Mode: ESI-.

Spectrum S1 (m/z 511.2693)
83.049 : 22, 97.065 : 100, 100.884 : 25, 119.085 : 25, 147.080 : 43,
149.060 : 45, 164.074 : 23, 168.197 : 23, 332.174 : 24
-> Composition C30H39O7-; not identified further. This scan alone may not settle the call.

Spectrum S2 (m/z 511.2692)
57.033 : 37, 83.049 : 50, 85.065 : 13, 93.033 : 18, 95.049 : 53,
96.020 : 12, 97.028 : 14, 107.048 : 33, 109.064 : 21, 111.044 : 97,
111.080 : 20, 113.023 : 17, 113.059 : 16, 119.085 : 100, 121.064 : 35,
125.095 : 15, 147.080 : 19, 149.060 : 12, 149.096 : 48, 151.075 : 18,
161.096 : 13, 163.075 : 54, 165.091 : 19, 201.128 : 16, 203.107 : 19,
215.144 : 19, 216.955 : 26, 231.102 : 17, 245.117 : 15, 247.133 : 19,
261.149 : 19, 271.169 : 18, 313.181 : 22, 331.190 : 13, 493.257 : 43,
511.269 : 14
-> Composition C30H39O7-; not identified further. This scan alone may not settle the call.

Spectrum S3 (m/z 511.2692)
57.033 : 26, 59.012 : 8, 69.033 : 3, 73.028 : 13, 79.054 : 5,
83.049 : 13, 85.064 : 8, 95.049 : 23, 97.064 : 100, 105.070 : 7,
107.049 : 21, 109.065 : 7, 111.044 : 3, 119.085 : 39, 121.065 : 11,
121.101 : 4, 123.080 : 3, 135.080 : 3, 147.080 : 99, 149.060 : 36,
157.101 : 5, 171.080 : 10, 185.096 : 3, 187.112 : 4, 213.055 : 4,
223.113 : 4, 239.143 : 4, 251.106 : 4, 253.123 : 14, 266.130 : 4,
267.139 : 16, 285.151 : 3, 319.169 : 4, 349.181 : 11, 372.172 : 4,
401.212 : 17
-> Composition C30H39O7-; not identified further.

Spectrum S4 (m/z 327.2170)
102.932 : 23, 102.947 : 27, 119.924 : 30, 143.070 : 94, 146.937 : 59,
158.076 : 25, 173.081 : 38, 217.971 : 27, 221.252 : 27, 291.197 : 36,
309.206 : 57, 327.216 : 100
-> Tentative composition C18H31O5-.

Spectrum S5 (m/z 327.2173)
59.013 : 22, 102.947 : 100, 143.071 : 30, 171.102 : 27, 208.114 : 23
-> Composition C18H31O5-; not identified further. This scan alone may not settle the call.

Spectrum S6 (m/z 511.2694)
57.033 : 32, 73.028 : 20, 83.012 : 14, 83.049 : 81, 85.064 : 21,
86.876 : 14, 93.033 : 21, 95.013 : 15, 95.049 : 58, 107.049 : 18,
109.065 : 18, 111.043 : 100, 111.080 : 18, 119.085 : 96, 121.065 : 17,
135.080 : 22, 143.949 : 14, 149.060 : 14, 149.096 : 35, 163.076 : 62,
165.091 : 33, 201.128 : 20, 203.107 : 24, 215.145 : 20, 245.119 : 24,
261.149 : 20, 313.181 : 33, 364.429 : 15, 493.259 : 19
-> Composition C30H39O7-; not identified further. This scan alone may not settle the call.

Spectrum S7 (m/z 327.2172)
59.013 : 59, 102.948 : 24, 143.070 : 96 (C7H11O3-), 146.938 : 63, 157.086 : 19,
173.081 : 90 (C8H13O4-), 174.956 : 16, 221.261 : 11, 233.155 : 15 (C15H21O2- loss of C3H10O3), 251.166 : 21,
291.196 : 21 (C18H27O3- loss of 2 H2O), 309.206 : 65 (C18H29O4- loss of H2O), 327.217 : 100 (precursor)
-> A weak lead: FA 18:2;O3, C18H32O5, [M-H]-. Confidence 0.55.

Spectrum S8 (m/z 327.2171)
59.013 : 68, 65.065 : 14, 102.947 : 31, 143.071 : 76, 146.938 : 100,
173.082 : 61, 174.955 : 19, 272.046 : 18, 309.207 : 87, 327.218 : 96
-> Composition C18H31O5-; not identified further.

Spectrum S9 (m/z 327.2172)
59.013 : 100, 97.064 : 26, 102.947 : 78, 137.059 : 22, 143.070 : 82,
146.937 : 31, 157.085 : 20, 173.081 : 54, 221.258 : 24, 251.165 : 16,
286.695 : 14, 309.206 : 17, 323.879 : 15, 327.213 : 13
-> Ion C18H31O5-, likely [M-H]- of C18H32O5; structure open. Some main peaks are unassigned, so the spectrum may be mixed.

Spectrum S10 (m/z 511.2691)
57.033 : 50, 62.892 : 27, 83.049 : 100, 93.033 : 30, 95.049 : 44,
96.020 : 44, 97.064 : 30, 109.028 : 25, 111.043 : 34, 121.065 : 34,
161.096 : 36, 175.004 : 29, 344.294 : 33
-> Composition C30H39O7-; not identified further. This scan alone may not settle the call. Some main peaks are unassigned, so the spectrum may be mixed.

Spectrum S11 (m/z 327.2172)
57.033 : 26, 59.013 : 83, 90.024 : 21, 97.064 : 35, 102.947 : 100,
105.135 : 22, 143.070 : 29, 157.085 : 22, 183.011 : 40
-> Composition C18H31O5-; not identified further. This scan alone may not settle the call. Some main peaks are unassigned, so the spectrum may be mixed.

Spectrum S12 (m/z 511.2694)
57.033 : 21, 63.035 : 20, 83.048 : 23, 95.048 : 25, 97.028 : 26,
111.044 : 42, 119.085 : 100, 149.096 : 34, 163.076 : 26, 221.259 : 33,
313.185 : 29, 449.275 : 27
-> Composition C30H39O7-; not identified further. This scan alone may not settle the call. Some main peaks are unassigned, so the spectrum may be mixed.

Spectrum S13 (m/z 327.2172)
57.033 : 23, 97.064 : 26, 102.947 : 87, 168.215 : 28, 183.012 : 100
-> Composition C18H31O5-; not identified further. This scan alone may not settle the call. Some main peaks are unassigned, so the spectrum may be mixed.

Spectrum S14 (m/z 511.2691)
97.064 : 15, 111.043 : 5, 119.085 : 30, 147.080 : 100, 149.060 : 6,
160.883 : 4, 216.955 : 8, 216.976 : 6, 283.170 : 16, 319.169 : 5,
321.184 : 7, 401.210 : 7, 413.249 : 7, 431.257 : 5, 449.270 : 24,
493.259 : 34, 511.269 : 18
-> Composition C30H39O7-; not identified further.

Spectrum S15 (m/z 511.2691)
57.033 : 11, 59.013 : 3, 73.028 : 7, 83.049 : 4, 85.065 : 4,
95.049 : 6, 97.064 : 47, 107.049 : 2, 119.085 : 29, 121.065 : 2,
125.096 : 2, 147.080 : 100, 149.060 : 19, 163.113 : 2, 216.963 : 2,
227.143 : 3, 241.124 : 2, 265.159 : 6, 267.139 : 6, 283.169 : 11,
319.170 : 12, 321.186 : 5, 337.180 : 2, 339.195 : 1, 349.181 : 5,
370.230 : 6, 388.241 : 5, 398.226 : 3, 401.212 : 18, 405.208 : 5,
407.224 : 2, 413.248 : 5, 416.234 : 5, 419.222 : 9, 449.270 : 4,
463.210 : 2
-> Composition C30H39O7-; not identified further.

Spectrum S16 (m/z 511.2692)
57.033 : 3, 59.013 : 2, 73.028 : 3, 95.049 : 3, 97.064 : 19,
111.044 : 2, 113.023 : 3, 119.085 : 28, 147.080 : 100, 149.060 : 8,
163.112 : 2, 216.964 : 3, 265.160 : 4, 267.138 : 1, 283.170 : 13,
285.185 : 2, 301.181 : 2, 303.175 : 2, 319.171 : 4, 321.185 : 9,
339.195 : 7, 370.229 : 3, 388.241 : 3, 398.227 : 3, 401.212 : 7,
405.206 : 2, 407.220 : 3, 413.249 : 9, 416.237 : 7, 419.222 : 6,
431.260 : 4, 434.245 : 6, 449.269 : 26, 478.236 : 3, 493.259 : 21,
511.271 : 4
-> Composition C30H39O7-; not identified further.
